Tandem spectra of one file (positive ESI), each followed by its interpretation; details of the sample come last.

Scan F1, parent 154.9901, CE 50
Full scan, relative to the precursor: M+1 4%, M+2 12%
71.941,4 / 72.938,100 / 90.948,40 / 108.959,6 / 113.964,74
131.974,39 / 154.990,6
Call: Likely inorganic or metal-containing ion. Confidence 0.80. Observed at 9.1 min.

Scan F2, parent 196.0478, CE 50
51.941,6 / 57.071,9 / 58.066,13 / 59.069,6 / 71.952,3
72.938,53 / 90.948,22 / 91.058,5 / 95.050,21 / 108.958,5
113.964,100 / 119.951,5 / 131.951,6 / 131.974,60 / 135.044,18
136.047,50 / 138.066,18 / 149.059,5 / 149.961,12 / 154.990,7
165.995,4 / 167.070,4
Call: No formula scored well. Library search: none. The spectrum may be mixed. Observed at 9.1 min.

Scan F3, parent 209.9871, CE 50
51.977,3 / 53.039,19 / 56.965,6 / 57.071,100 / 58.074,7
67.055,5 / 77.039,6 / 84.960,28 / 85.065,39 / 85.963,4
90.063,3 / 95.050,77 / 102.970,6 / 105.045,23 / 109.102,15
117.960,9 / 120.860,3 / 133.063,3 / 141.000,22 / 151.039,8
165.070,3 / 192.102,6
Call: No formula scored well. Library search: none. The spectrum may be mixed. Observed at 9.1 min.

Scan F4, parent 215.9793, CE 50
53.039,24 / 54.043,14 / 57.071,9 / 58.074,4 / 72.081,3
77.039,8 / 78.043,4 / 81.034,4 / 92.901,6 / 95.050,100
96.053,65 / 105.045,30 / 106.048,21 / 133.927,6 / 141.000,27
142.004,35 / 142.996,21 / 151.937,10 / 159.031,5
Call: No formula scored well. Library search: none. The spectrum may be mixed. Observed at 9.1 min.

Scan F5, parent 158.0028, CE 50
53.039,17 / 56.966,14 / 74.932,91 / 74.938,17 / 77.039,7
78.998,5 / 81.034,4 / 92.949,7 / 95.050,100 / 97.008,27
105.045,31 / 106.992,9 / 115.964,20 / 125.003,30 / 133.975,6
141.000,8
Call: No formula scored well. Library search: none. The spectrum may be mixed. Observed at 9.1 min.

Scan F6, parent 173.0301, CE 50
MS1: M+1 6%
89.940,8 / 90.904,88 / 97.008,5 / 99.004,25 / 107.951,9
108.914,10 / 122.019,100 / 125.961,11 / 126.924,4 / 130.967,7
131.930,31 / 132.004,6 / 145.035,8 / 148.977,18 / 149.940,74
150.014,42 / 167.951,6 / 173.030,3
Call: Likely inorganic or metal-containing ion. Confidence 0.80. Observed at 9.0 min.

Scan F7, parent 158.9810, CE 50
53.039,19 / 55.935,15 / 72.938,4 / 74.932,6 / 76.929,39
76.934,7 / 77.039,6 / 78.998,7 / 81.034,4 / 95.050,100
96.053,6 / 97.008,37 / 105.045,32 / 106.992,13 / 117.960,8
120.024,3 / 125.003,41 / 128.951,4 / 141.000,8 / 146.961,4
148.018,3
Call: No formula scored well. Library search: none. The spectrum may be mixed. Observed at 9.0 min.

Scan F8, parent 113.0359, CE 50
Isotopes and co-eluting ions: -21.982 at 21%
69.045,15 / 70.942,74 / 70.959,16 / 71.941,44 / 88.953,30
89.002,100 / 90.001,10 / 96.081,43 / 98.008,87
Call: Neutral losses: CO2 to 69.045. No formula scored well. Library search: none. Observed at 9.1 min.

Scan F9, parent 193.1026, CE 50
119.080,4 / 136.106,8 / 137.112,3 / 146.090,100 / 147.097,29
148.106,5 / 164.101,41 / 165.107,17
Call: Neutral losses: CO to 165.107, CH2O2 to 147.097. No formula scored well. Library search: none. Observed at 9.0 min.

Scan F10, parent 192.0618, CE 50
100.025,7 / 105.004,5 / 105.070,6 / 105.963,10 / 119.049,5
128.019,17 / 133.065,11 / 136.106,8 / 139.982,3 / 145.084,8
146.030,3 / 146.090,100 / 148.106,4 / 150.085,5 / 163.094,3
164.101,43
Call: No formula scored well. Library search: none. The spectrum may be mixed. Observed at 9.0 min.

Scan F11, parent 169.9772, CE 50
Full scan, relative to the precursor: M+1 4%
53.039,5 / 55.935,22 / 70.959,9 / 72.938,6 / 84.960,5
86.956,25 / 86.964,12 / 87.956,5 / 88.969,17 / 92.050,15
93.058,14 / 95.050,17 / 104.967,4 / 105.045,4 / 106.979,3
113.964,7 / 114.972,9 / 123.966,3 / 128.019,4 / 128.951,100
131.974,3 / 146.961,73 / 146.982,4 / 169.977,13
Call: Likely inorganic or metal-containing ion. Confidence 0.80. Observed at 9.1 min.

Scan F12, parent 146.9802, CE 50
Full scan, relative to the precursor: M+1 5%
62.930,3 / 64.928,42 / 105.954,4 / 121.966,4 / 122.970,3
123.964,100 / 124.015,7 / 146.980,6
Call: Likely inorganic or metal-containing ion. Confidence 0.80. Observed at 9.1 min.

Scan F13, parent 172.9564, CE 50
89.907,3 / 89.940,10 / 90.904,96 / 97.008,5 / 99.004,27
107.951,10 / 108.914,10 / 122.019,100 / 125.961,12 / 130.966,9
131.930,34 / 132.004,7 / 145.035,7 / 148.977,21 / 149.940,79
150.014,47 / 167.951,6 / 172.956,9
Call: Likely inorganic or metal-containing ion. A better scan would help confirm this. Confidence 0.78. The spectrum may be mixed. Observed at 9.0 min.

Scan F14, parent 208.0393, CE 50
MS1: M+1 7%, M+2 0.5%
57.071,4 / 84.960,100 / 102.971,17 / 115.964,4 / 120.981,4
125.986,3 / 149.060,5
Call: Reads as calcium adduct ion (CaC7H10N3O2+). Confidence 0.80. Observed at 9.1 min.

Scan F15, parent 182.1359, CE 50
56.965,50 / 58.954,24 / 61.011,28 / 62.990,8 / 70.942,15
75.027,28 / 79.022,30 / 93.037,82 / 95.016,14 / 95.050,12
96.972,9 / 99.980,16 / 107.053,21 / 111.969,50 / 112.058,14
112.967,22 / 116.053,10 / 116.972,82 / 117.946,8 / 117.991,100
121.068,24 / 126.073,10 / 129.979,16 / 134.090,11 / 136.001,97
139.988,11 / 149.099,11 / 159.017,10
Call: No formula scored well. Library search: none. The spectrum may be mixed. Observed at 9.1 min.

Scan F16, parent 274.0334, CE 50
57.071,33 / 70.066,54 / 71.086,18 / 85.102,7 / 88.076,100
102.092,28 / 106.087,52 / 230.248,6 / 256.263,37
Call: No formula scored well. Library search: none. The spectrum may be mixed. Observed at 9.1 min.

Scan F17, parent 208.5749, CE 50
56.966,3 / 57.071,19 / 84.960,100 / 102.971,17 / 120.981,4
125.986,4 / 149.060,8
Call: Likely inorganic or metal-containing ion. Confidence 0.80. The spectrum may be mixed. Observed at 9.1 min.

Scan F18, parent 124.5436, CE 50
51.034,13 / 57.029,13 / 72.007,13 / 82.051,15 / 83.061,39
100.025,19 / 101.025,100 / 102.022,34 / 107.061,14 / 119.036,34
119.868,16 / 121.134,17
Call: No formula scored well. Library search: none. The spectrum may be mixed. Observed at 9.0 min.

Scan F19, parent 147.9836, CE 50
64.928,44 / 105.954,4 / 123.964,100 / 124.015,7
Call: Likely inorganic or metal-containing ion. Confidence 0.80. Observed at 9.1 min.

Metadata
Acquired on: Thermo Q Exactive HF hybrid Orbitrap
Run type: pooled QC
Sample: material: Phytoplankton
Project: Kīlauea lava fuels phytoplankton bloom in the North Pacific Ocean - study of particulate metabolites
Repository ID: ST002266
